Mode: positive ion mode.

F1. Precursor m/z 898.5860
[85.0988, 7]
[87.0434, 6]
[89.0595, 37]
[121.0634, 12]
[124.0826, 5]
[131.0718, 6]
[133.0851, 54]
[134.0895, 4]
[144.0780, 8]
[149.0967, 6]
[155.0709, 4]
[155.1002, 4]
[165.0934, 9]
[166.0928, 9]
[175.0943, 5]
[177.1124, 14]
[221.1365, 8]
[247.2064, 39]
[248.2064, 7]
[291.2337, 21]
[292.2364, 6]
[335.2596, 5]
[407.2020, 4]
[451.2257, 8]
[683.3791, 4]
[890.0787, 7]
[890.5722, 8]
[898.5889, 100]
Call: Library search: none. Formula: undetermined. Small ions: 89.0595 C4H9O2+, 87.0434 C4H7O2+. Elutes at 6.1 min.

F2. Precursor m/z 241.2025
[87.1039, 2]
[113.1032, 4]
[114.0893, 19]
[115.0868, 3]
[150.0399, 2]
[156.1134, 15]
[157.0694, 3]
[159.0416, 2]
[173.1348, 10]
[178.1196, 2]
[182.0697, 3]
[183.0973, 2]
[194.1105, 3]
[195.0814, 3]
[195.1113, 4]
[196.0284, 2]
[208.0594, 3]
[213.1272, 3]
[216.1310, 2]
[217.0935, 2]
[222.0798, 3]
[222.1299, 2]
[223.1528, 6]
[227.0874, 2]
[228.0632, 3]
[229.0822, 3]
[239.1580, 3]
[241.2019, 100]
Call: Ion formula probably C12H25N4O+. Elutes at 2.4 min.

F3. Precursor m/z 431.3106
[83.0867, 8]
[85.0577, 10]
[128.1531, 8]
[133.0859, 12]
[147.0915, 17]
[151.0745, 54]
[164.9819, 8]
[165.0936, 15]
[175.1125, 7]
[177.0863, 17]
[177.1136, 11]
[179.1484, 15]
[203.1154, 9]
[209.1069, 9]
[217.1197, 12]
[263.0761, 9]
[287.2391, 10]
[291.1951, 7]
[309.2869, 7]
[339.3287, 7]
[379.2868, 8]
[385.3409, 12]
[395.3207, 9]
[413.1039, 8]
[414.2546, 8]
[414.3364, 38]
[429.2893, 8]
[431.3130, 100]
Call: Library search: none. Formula: undetermined. Small ions: 147.0915 C9H11N2+, 133.0859 C6H13O3+. Elutes at 7.8 min.

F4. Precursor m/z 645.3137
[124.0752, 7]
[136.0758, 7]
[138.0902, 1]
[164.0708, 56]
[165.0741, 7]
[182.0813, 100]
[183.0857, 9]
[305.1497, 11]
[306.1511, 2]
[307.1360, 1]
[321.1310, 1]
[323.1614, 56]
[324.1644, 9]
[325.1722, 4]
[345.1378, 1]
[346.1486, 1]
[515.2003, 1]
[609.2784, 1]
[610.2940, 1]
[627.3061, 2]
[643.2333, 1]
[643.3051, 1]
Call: The ion at 323.1614 would be the monomer if this is a proton-bound dimer. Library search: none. Formula: undetermined. Small ions: 136.0758 C8H10NO+, 124.0752 C7H10NO+. Elutes at 2.8 min.

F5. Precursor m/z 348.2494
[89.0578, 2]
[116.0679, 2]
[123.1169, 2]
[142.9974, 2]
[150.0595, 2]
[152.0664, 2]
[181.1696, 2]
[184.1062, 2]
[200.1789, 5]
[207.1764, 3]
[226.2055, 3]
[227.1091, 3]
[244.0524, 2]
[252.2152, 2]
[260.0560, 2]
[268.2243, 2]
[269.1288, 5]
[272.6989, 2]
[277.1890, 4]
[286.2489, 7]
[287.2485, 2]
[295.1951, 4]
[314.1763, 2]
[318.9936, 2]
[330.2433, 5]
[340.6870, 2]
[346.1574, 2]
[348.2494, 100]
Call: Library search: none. Formula: undetermined. Small ions: 142.9974 C5H3O5+, 123.1169 C9H15+. Elutes at 2.7 min.

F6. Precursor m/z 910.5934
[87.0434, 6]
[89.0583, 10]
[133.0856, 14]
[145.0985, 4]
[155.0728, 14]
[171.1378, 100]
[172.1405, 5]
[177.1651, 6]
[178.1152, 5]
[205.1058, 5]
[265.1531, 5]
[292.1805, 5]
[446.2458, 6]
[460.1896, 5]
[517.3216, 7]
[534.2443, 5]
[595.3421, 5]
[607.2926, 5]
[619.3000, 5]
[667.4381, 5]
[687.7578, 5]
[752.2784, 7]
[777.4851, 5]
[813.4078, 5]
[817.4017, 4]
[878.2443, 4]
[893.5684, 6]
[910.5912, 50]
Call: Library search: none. Formula: undetermined. Small ions: 171.1378 C10H19O2+, 133.0856 C6H13O3+, 87.0434 C4H7O2+. Elutes at 5.0 min.

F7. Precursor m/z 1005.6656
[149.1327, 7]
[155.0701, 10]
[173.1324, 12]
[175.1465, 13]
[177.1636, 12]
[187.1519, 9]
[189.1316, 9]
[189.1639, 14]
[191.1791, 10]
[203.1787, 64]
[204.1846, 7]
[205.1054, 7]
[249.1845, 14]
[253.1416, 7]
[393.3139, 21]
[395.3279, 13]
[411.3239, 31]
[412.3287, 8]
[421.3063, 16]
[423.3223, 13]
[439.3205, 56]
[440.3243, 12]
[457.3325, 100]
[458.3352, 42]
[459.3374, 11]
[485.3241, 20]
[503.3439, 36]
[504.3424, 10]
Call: Composition C60H93O12+; not identified further. Elutes at 5.2 min.

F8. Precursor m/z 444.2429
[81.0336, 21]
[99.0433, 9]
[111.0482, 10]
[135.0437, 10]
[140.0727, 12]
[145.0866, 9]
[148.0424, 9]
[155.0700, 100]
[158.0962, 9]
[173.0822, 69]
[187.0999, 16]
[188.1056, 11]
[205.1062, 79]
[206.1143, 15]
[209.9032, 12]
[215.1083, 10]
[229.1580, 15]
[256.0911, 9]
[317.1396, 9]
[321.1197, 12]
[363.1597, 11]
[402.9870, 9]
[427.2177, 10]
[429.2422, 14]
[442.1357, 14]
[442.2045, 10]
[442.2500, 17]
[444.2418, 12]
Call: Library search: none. Formula: undetermined. Small ions: 158.0962 C11H12N+, 155.0700 C8H11O3+, 81.0336 C5H5O+. Elutes at 2.2 min.

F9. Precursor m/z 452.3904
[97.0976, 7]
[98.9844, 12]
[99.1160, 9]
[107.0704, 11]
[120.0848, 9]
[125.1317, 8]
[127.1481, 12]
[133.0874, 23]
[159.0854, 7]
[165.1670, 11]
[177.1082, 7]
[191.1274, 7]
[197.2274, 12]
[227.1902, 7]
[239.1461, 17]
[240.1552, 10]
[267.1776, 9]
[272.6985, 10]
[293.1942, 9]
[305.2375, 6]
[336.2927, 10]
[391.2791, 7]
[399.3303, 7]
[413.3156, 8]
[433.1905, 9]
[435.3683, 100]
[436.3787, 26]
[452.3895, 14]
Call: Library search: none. Formula: undetermined. Small ions: 127.1481 C9H19+, 125.1317 C9H17+, 107.0704 C4H11O3+, 99.1160 C7H15+. Elutes at 7.3 min.

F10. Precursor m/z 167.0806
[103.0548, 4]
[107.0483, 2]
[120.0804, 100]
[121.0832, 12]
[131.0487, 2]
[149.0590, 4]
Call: Ion C8H11N2O2+, likely [M+H]+ of C8H10N2O2; structure open. Elutes at 0.7 min.

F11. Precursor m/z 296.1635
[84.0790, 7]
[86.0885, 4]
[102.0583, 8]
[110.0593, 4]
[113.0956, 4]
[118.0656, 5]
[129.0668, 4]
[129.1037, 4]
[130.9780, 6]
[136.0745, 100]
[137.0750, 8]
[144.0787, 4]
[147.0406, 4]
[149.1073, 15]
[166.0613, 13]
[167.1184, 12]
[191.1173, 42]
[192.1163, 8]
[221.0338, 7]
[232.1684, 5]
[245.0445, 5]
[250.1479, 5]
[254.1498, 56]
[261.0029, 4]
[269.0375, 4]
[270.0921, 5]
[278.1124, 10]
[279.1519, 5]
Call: Ion formula probably C19H22NO2+. The call may need more than this one scan. Elutes at 2.0 min.

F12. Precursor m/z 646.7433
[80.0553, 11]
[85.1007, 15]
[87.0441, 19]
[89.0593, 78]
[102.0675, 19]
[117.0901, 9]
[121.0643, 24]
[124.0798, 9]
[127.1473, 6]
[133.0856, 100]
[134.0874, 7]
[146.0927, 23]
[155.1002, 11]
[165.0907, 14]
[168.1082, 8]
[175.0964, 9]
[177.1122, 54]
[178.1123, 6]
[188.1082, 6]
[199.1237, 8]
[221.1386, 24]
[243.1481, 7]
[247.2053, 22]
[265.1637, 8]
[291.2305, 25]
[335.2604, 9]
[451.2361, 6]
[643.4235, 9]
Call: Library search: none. Formula: undetermined. Small ions: 133.0856 C6H13O3+, 127.1473 C9H19+, 121.0643 C8H9O+, 89.0593 C4H9O2+, 87.0441 C4H7O2+, 85.1007 C6H13+. Elutes at 6.1 min.

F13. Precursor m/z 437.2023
[111.0144, 5]
[116.0699, 33] C5H10NO2+
[121.0758, 5] C7H9N2+
[125.0359, 5]
[130.0932, 5]
[149.0714, 11] C8H9N2O+
[158.1169, 7] C8H16NO2+
[175.1196, 5]
[195.0757, 83] C9H11N2O3+
[196.0816, 14]
[208.0815, 5] C7H14NO6+
[215.0622, 5]
[217.1152, 6]
[223.0719, 100]
[224.0780, 9]
[230.1327, 5]
[249.0539, 5]
[275.1232, 6] C11H19N2O6+
[294.1494, 19]
[317.1570, 5]
[322.1379, 86] C15H20N3O5+
[323.1485, 7]
[346.0773, 6]
[347.6808, 6]
[375.2059, 5]
[379.1676, 5]
[435.1894, 12]
[437.2067, 34] precursor
Call: Ion formula probably C20H29N4O7+. (p = 0.51). Elutes at 2.2 min.

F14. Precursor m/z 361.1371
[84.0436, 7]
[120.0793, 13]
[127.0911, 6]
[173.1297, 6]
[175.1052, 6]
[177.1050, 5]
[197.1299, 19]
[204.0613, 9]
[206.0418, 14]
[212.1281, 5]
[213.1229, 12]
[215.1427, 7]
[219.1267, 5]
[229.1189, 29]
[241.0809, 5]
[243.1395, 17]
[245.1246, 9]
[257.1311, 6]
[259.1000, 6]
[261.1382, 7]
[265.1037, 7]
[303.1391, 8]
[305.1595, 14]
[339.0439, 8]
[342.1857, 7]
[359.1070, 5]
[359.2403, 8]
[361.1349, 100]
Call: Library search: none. Formula: undetermined. Small ions: 84.0436 C4H6NO+. Elutes at 2.4 min.

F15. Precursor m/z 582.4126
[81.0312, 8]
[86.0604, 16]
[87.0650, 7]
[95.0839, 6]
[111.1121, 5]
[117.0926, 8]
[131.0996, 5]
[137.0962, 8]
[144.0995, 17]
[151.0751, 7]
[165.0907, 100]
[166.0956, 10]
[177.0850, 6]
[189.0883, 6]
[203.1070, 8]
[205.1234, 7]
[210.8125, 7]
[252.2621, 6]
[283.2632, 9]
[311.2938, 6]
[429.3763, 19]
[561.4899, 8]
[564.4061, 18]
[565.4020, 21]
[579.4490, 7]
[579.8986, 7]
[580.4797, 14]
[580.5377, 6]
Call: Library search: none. Formula: undetermined. Small ions: 137.0962 C9H13O+, 86.0604 C4H8NO+. Elutes at 8.8 min.

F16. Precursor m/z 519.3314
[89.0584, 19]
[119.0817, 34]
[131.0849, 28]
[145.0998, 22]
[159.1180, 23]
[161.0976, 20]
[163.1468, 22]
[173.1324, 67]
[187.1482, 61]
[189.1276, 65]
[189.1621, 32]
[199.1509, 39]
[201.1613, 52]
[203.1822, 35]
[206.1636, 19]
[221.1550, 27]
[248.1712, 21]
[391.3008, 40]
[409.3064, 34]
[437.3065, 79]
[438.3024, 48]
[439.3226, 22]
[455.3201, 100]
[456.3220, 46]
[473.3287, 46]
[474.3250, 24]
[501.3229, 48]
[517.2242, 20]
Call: Composition C30H47O7+; not identified further. A better scan would help confirm this. Elutes at 3.9 min.

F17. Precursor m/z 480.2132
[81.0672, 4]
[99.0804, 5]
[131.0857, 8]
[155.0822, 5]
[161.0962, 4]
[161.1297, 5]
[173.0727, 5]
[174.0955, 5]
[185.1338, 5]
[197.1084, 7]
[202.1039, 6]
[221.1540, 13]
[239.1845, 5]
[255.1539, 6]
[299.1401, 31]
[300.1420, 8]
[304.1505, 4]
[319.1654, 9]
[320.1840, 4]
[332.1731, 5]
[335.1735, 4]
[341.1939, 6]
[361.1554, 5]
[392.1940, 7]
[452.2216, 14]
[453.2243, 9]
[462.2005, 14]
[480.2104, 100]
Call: Ion formula probably C26H30N3O6+. A better scan would help confirm this. Elutes at 4.8 min.

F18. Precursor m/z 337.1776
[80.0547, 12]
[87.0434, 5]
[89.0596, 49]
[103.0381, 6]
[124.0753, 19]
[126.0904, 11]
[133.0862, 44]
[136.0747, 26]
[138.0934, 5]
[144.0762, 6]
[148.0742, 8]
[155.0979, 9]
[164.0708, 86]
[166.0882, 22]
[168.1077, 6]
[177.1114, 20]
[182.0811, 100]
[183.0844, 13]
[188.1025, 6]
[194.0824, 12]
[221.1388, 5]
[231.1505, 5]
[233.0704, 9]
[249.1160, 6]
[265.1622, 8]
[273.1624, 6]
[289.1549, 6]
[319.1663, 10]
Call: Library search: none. Formula: undetermined. Small ions: 133.0862 C6H13O3+, 124.0753 C7H10NO+, 103.0381 C4H7O3+, 89.0596 C4H9O2+, 87.0434 C4H7O2+. Elutes at 3.0 min.

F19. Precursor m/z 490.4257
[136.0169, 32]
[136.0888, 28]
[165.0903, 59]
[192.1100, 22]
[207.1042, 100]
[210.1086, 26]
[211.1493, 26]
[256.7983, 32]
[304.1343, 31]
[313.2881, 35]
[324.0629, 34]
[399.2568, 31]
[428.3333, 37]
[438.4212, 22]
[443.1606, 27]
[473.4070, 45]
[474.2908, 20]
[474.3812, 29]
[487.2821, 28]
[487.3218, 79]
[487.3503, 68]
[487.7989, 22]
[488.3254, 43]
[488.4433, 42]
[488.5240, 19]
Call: Ion formula probably C31H56NO3+. Some main peaks are unassigned, so the spectrum may be mixed. Elutes at 10.0 min.

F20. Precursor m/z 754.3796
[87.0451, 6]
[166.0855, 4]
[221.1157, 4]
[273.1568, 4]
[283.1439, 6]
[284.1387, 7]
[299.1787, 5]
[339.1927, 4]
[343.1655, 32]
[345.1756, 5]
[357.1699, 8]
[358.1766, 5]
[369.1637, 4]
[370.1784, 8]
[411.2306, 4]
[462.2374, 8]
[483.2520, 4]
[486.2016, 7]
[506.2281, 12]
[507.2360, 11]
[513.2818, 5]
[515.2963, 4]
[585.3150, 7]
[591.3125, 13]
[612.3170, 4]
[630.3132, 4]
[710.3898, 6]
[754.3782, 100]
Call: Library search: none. Formula: undetermined. Losses from the precursor: CO2 to 710.3898. Elutes at 4.1 min.

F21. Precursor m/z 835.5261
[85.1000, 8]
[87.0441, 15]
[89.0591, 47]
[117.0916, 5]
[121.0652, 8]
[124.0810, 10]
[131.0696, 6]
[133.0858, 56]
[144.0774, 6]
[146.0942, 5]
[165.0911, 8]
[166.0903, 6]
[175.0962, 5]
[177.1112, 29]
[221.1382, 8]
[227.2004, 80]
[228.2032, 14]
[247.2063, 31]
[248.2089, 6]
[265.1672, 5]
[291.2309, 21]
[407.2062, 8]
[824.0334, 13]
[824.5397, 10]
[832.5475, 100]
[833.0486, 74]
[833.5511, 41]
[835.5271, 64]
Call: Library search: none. Formula: undetermined. Small ions: 165.0911 C10H13O2+, 133.0858 C6H13O3+, 89.0591 C4H9O2+, 87.0441 C4H7O2+. Elutes at 6.2 min.

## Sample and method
Organism or sample type: Homo sapiens
Acquired on: maXis
Study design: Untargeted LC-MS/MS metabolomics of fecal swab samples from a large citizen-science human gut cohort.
Material: feces
Extract: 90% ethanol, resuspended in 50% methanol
Dataset: AmericanGut3K dataset
